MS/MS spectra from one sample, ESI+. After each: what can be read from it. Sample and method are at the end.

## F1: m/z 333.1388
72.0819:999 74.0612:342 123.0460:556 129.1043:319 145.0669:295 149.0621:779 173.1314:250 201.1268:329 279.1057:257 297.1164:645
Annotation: Precursor loses 2 H2O to 297.1164, 3 H2O to 279.1057. No formula scored well. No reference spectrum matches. tR 231 s.

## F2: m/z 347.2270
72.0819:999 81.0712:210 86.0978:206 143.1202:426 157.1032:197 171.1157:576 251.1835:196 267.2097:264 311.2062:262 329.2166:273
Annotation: Precursor loses H2O to 329.2166, 2 H2O to 311.2062. No formula scored well. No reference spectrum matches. tR 229 s.

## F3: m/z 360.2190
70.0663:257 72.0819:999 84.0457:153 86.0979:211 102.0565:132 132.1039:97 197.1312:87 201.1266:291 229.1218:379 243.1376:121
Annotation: Best ion formula, uncertain: C21H30NO4+. The call may need more than this one scan. tR 231 s.

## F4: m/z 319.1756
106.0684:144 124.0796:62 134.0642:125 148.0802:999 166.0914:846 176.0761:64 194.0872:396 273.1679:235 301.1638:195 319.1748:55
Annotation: Best ion formula, uncertain: C15H27O7+. This ion alone may not settle the call. Much of the strong signal is not assigned to this ion. tR 287 s.

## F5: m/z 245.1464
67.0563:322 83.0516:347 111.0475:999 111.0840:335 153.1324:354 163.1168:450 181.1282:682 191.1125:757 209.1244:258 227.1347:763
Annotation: Precursor loses H2O to 227.1347, 2 H2O to 209.1244. No formula scored well. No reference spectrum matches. tR 289 s.

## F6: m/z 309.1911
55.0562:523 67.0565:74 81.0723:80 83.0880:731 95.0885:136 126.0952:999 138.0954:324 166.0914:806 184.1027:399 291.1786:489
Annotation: Best ion formula, uncertain: C14H29O7+. The call may need more than this one scan. Much of the strong signal is not assigned to this ion. tR 279 s.

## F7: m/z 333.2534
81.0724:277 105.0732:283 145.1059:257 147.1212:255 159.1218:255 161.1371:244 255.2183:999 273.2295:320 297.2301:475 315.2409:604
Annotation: Best ion formula, uncertain: C20H33N2O2+. Much of the strong signal is not assigned to this ion. tR 275 s.

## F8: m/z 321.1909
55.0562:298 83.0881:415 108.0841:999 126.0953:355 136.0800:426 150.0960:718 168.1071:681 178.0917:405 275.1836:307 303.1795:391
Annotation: Best ion formula, uncertain: C15H29O7+. This ion alone may not settle the call. Much of the strong signal is not assigned to this ion. tR 295 s.

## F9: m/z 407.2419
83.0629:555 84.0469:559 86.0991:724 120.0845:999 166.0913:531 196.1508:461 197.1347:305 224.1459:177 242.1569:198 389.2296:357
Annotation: Precursor loses H2O to 389.2296. No formula scored well. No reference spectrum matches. tR 255 s.

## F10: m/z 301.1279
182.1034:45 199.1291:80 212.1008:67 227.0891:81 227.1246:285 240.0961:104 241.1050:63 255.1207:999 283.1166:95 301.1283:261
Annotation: Best ion formula, uncertain: C14H21O7+. A better scan would help confirm this. tR 248 s.

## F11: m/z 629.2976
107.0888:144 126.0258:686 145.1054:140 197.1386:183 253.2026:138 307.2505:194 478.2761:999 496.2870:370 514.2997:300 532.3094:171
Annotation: Best ion formula, uncertain: C33H42N4NaO7+. This ion alone may not settle the call. tR 282 s.

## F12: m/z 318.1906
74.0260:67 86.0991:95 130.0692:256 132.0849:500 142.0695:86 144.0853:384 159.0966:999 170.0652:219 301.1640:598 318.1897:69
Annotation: Best ion formula, uncertain: C15H28NO6+. The call may need more than this one scan. Much of the strong signal is not assigned to this ion. tR 257 s.

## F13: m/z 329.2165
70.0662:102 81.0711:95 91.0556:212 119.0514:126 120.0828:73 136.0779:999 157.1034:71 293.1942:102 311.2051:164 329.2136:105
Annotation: Precursor loses H2O to 311.2051, 2 H2O to 293.1942. No formula scored well. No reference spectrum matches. tR 229 s.

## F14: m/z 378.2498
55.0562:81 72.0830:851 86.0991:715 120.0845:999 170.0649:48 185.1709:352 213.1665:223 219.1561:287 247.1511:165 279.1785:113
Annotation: Best ion formula, uncertain: C18H36NO7+. A better scan would help confirm this. Much of the strong signal is not assigned to this ion. tR 266 s.

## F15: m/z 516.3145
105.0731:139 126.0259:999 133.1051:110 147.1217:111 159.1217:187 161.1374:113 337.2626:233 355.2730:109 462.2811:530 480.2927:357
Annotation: Precursor loses 2 H2O to 480.2927, 3 H2O to 462.2811. No formula scored well. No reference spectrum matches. tR 295 s.

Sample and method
Species: Mus musculus
Acquired on: Q Exactive
Study: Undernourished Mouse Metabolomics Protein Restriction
